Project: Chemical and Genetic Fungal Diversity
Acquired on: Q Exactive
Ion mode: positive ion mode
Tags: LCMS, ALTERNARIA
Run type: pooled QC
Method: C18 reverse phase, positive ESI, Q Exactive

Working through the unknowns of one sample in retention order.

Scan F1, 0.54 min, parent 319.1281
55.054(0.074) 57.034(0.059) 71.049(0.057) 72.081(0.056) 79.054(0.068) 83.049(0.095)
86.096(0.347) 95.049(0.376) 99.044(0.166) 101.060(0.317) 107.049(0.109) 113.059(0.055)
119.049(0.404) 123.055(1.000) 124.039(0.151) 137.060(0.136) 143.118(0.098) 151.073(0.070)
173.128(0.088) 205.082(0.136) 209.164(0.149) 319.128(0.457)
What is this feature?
Best ion formula, uncertain: C16H19N2O5+. Another ion of the same compound would help confirm this. Confidence 0.53.
Peak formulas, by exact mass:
m/z 319.128 C16H19N2O5+ (precursor)
m/z 205.082 C7H13N2O5+
m/z 137.060 C8H9O2+
m/z 124.039 C6H6NO2+
m/z 123.055 C6H7N2O+
m/z 119.049 C8H7O+
m/z 113.059 C6H9O2+
m/z 107.049 C7H7O+
m/z 101.060 C5H9O2+
m/z 99.044 C5H7O2+
m/z 95.049 C6H7O+
m/z 86.096 C5H12N+
m/z 83.049 C5H7O+
m/z 79.054 C6H7+
m/z 72.081 C4H10N+
m/z 71.049 C4H7O+
m/z 57.034 C3H5O+
m/z 55.054 C4H7+

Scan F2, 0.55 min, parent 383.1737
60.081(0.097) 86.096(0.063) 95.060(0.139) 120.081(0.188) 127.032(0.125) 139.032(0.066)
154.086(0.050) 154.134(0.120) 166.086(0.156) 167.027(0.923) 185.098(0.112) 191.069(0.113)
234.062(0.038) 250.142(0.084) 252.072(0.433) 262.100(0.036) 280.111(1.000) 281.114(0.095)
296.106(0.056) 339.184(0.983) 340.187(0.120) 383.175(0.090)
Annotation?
Formula candidates: C17H27N4O4S+ (score 0.14, explains 82%). Losses from the precursor: CO2 to 339.184. Low-mass fragments fit 154.134 C8H16N3+, 154.086 C8H12NO2+, 120.081 C8H10N+, 95.060 C5H7N2+, 86.096 C5H12N+, 60.081 C3H10N+. Possible markers: 120.081 (phenylalanine immonium).

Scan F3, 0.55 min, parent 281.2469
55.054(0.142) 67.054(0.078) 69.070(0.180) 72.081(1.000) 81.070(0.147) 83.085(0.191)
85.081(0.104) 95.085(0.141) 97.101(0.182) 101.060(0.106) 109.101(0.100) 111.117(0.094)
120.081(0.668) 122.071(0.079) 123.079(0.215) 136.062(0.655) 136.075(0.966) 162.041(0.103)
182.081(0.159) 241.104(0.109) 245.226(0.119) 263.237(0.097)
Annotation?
Losses from the precursor: 2 H2O to 245.226. Low-mass fragments fit 111.117 C8H15+, 109.101 C8H13+, 101.060 C5H9O2+, 97.101 C7H13+, 95.085 C7H11+, 83.085 C6H11+, 81.070 C6H9+, 72.081 C4H10N+, 69.070 C5H9+, 67.054 C5H7+, 55.054 C4H7+.

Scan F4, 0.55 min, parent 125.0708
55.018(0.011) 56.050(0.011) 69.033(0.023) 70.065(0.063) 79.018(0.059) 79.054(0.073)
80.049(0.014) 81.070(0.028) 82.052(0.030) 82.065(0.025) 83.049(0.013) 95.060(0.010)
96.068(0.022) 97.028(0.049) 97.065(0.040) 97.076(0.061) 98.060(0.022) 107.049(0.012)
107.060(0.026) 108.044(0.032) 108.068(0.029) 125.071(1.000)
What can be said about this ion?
C6H9N2O+; most likely C6H8N2O as [M+H]+. No structure assigned. Confidence 0.80.
Peak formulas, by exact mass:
m/z 125.071 C6H9N2O+ (precursor)
m/z 108.068 C6H8N2+•
m/z 108.044 C6H6NO+
m/z 107.060 C6H7N2+
m/z 98.060 C5H8NO+
m/z 97.076 C5H9N2+
m/z 95.060 C5H7N2+
m/z 83.049 C5H7O+
m/z 82.065 C5H8N+
m/z 80.049 C5H6N+
m/z 79.018 C5H3O+
m/z 70.065 C4H8N+
m/z 69.033 C4H5O+
m/z 56.050 C3H6N+
m/z 55.018 C3H3O+

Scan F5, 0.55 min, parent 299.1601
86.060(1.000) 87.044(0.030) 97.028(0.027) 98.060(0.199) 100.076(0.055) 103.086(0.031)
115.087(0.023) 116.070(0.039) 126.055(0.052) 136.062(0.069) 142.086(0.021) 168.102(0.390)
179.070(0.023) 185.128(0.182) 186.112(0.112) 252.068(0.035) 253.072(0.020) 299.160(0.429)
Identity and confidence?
Best ion formula, uncertain: C14H23N2O5+. Confidence 0.71.
Peak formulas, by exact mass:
m/z 299.160 C14H23N2O5+ (precursor)
m/z 186.112 C9H16NO3+
m/z 185.128 C9H17N2O2+
m/z 168.102 C9H14NO2+
m/z 126.055 C6H8NO2+
m/z 100.076 C5H10NO+
m/z 98.060 C5H8NO+
m/z 86.060 C4H8NO+

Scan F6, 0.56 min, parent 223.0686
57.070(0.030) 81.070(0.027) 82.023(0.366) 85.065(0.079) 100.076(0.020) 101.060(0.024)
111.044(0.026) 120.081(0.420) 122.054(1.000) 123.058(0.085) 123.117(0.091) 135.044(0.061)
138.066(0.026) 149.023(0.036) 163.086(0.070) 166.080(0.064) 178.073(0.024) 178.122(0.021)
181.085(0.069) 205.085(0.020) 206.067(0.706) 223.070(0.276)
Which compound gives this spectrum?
Best ion formula, uncertain: C8H12N2NaO4+. Another ion of the same compound would help confirm this.

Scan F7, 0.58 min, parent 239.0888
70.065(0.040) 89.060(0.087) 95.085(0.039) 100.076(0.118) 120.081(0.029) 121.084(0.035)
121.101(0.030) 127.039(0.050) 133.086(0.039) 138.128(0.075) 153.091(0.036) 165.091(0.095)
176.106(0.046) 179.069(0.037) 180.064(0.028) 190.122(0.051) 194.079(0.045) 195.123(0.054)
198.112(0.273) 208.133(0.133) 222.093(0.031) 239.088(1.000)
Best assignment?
Low-mass fragments fit 153.091 C9H13O2+, 133.086 C6H13O3+, 127.039 C6H7O3+, 120.081 C8H10N+, 100.076 C5H10NO+, 95.085 C7H11+, 89.060 C4H9O2+, 70.065 C4H8N+. Possible markers: 89.060 (polyethylene glycol unit).

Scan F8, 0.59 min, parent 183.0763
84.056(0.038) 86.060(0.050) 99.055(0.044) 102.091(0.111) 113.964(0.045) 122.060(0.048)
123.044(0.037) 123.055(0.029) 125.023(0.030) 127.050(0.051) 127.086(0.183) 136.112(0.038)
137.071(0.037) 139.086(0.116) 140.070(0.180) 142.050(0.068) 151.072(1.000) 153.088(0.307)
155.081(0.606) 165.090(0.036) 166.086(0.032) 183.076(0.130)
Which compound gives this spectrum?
Best ion formula, uncertain: C8H11N2O3+.

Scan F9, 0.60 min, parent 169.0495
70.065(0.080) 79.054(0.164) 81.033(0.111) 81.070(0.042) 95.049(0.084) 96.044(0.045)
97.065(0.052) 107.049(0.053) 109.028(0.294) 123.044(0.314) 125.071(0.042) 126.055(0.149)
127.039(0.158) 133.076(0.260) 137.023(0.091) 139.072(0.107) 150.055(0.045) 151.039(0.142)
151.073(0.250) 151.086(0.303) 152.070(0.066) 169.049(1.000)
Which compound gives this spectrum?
Losses from the precursor: H2O to 151.039, C2H2O to 127.039, CH2O2 to 123.044, C2H4O2 to 109.028. Low-mass fragments fit 127.039 C6H7O3+, 123.044 C7H7O2+, 109.028 C6H5O2+, 107.049 C7H7O+, 97.065 C6H9O+, 96.044 C5H6NO+, 95.049 C6H7O+, 81.070 C6H9+, 81.033 C5H5O+, 79.054 C6H7+.

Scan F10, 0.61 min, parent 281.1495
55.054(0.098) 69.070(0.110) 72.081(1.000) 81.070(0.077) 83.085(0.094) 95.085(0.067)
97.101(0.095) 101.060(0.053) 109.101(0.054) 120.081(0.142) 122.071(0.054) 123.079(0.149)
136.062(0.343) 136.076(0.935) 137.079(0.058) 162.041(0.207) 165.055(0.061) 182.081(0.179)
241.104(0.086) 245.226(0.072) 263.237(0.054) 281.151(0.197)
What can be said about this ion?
Tentatively Val-Tyr, CC(C)C(N)C(=O)NC(Cc1ccc(O)cc1)C(=O)O or a related isomer (C14H20N2O4, [M+H]+). Class: Carboxylic acids and derivatives. Confidence 0.61.
Possible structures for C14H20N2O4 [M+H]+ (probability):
Val-Tyr, CC(C)C(N)C(=O)NC(Cc1ccc(O)cc1)C(=O)O 0.20
CCCC(N)C(=O)NC(Cc1ccc(O)cc1)C(=O)O 0.10
CC(C)C(N)C(=O)NC(Cc1cccc(O)c1)C(=O)O (in silico) 0.03
not listed 0.67
Peak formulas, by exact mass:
m/z 281.151 C14H21N2O4+ (precursor)
m/z 182.081 C9H12NO3+
m/z 165.055 C9H9O3+
m/z 136.076 C8H10NO+
m/z 120.081 C8H10N+
m/z 109.101 C8H13+
m/z 101.060 C5H9O2+
m/z 97.101 C7H13+
m/z 95.085 C7H11+
m/z 83.085 C6H11+
m/z 81.070 C6H9+
m/z 72.081 C4H10N+
m/z 69.070 C5H9+
m/z 55.054 C4H7+

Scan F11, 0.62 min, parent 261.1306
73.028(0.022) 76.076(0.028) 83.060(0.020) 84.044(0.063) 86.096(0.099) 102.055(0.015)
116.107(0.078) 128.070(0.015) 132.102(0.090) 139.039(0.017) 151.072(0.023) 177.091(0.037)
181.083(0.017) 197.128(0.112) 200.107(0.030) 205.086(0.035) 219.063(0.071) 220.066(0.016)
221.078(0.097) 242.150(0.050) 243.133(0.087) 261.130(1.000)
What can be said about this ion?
Low-mass fragments fit 132.102 C6H14NO2+, 128.070 C6H10NO2+, 116.107 C6H14NO+, 102.055 C4H8NO2+, 86.096 C5H12N+, 84.044 C4H6NO+, 83.060 C4H7N2+, 76.076 C3H10NO+. Possible markers: 86.096 (leucine or isoleucine immonium), 84.044 (glutamate or glutamine fragment).

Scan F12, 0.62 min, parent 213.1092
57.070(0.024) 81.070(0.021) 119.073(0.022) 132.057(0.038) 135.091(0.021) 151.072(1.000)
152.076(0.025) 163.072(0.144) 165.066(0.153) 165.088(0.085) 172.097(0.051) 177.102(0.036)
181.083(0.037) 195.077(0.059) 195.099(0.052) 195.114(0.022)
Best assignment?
Low-mass fragments fit 172.097 C8H14NO3+.

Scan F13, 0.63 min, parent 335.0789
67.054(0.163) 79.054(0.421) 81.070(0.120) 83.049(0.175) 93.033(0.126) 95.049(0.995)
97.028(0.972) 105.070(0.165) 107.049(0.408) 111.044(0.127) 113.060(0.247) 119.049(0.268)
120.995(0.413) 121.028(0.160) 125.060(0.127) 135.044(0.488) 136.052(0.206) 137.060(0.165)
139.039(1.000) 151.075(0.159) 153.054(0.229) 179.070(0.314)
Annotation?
Formula candidates: C13H19O8S+ (score 0.90, explains 100%); C16H16ClN2O4+ (score 0.08, explains 94%). If right, neutral C13H18O8S, [M+H]+. Under C13H19O8S+: fragment formulas: 179.070 C10H11O3+, 153.054 C8H9O3+, 151.075 C9H11O2+, 139.039 C7H7O3+, 137.060 C8H9O2+, 135.044 C8H7O2+, 125.060 C7H9O2+, 121.028 C7H5O2+, 120.995 C3H5O3S+, 119.049 C8H7O+, 113.060 C6H9O2+, 111.044 C6H7O2+, 107.049 C7H7O+, 105.070 C8H9+, 97.028 C5H5O2+, 95.049 C6H7O+, 93.033 C6H5O+, 83.049 C5H7O+, 81.070 C6H9+, 79.054 C6H7+, 67.054 C5H7+.

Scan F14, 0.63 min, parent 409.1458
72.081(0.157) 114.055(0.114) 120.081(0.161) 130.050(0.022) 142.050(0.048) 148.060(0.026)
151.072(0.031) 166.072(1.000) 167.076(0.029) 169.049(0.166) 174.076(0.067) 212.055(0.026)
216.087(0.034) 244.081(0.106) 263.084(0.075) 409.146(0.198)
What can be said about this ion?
Formula candidates: C16H21N6O7+ (score 0.75, explains 92%). If right, neutral C16H20N6O7, [M+H]+. Under C16H21N6O7+: fragment formulas: 244.081 C10H14NO6+, 174.076 C7H12NO4+, 169.049 C8H9O4+, 166.072 C6H8N5O+, 142.050 C6H8NO3+, 120.081 C8H10N+, 114.055 C5H8NO2+, 72.081 C4H10N+.

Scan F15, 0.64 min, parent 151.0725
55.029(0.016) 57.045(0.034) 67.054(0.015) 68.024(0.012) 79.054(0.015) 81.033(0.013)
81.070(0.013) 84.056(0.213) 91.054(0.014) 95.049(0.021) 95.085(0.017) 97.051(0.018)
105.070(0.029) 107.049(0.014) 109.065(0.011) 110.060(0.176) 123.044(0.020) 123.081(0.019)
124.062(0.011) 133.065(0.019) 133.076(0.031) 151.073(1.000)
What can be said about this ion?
Low-mass fragments fit 110.060 C6H8NO+, 109.065 C7H9O+, 107.049 C7H7O+, 97.051 C3H5N4+, 95.085 C7H11+, 95.049 C6H7O+, 84.056 C3H6N3+, 81.070 C6H9+, 81.033 C5H5O+, 79.054 C6H7+, 68.024 C2H2N3+, 67.054 C5H7+, 57.045 C2H5N2+.

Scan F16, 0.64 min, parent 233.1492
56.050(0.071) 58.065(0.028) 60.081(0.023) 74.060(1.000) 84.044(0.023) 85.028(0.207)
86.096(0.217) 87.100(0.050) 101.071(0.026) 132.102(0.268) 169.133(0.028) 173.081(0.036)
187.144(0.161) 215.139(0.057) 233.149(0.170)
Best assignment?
C10H21N2O4+; most likely C10H20N2O4 as [M+H]+. No structure assigned. Class: Carboxylic acids and derivatives. Confidence 0.97.
Possible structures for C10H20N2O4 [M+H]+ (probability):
Threonylleucine, CC(C)CC(NC(=O)C(N)C(C)O)C(=O)O 0.30
Thr-Ile, CCC(C)C(NC(=O)C(N)C(C)O)C(=O)O 0.10
not listed 0.60
Peak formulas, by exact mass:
m/z 233.149 C10H21N2O4+ (precursor)
m/z 215.139 C10H19N2O3+
m/z 187.144 C9H19N2O2+
m/z 132.102 C6H14NO2+
m/z 86.096 C5H12N+
m/z 85.028 C4H5O2+
m/z 74.060 C3H8NO+
m/z 56.050 C3H6N+

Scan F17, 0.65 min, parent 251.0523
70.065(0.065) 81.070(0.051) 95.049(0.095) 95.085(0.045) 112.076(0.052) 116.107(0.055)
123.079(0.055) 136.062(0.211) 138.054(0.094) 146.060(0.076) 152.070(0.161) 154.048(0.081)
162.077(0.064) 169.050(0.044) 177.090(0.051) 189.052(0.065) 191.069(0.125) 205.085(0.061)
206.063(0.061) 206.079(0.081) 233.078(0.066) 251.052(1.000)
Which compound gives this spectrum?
Low-mass fragments fit 169.050 C8H9O4+, 136.062 C5H6N5+, 95.085 C7H11+, 95.049 C6H7O+, 81.070 C6H9+, 70.065 C4H8N+. Possible markers: 136.062 (protonated adenine), 70.065 (proline immonium).

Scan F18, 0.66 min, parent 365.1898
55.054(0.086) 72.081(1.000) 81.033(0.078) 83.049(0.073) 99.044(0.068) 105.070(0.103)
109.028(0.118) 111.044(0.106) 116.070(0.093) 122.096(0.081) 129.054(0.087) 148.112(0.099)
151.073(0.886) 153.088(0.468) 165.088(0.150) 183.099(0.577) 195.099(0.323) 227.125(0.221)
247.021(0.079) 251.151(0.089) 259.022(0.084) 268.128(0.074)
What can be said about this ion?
Possibly a dimer of the ion at 183.099. Low-mass fragments fit 148.112 C10H14N+, 129.054 C6H9O3+, 122.096 C8H12N+, 116.070 C5H10NO2+, 111.044 C6H7O2+, 109.028 C6H5O2+, 105.070 C8H9+, 99.044 C5H7O2+, 83.049 C5H7O+, 81.033 C5H5O+, 72.081 C4H10N+, 55.054 C4H7+.

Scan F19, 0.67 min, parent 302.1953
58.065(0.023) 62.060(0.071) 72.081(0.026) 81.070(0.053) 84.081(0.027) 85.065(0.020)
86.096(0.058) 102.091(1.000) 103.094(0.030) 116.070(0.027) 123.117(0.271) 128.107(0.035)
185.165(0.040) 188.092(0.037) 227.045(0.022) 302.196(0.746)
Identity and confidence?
Tentatively CC1(C)CC(OC(=O)CCC(=O)O)CC(C)(C)N1CCO (C15H27NO5, [M+H]+). Confidence 0.63.
Possible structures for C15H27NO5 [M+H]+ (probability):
CC1(C)CC(OC(=O)CCC(=O)O)CC(C)(C)N1CCO 0.63
CC1(C)CC(O)CC(C)(C)N1CCOC(=O)CCC(=O)O 0.05
CCON1C(C)(C)CC(OC(=O)CCC(=O)O)CC1(C)C 0.04
CC(O)N1C(C)(C)CC(OC(=O)CCC(=O)O)CC1(C)C 0.03
not listed 0.25
Peak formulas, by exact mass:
m/z 302.196 C15H28NO5+ (precursor)
m/z 123.117 C9H15+
m/z 102.091 C5H12NO+
m/z 86.096 C5H12N+
m/z 81.070 C6H9+
m/z 62.060 C2H8NO+

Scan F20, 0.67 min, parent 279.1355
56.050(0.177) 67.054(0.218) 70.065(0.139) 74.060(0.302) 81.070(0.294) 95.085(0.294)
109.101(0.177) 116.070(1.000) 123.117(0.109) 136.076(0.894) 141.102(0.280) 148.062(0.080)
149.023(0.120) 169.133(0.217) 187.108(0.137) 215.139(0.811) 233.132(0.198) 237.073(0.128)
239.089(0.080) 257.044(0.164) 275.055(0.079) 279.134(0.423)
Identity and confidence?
Low-mass fragments fit 169.133 C9H17N2O+, 148.062 C6H6N5+, 141.102 C7H13N2O+, 136.076 C8H10NO+, 123.117 C9H15+, 116.070 C5H10NO2+, 109.101 C8H13+, 95.085 C7H11+, 81.070 C6H9+, 74.060 C3H8NO+, 70.065 C4H8N+, 67.054 C5H7+, 56.050 C3H6N+. Possible markers: 136.076 (tyrosine immonium).

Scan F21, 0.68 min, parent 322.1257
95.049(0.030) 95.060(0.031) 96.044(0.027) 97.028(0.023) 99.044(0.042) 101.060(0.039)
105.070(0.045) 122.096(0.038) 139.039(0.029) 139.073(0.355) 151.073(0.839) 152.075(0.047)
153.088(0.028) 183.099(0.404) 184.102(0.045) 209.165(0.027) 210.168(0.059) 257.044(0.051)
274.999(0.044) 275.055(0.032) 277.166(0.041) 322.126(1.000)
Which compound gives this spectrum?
Best ion formula, uncertain: C14H21NNaO6+. Another ion of the same compound would help confirm this. Confidence 0.86.
Peak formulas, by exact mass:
m/z 322.126 C14H21NNaO6+ (precursor)
m/z 183.099 C8H16NaO3+
m/z 151.073 C7H12NaO2+
m/z 139.073 C6H12NaO2+
m/z 122.096 C8H12N+
m/z 105.070 C8H9+
m/z 101.060 C5H9O2+
m/z 99.044 C5H7O2+

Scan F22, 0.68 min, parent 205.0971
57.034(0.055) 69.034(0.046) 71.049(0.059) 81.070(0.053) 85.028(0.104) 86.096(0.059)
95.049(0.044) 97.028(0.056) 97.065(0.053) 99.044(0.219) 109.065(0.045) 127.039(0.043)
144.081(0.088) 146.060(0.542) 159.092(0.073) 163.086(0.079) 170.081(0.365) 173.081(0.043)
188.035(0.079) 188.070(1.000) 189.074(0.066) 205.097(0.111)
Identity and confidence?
[M+H]+ of C11H12N2O2, probably Tryptophan, NC(Cc1c[nH]c2ccccc12)C(=O)O. Confidence 0.83.
Possible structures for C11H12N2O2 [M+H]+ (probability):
Tryptophan, NC(Cc1c[nH]c2ccccc12)C(=O)O 0.83
not listed 0.17
Peak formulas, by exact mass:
m/z 205.097 C11H13N2O2+ (precursor)
m/z 188.070 C11H10NO2+
m/z 163.086 C9H11N2O+
m/z 159.092 C10H11N2+ tryptophan immonium
m/z 146.060 C9H8NO+
m/z 144.081 C10H10N+
m/z 109.065 C7H9O+
m/z 99.044 C5H7O2+
m/z 97.065 C6H9O+
m/z 97.028 C5H5O2+
m/z 95.049 C6H7O+
m/z 85.028 C4H5O2+
m/z 81.070 C6H9+
m/z 71.049 C4H7O+
m/z 69.034 C4H5O+
m/z 57.034 C3H5O+
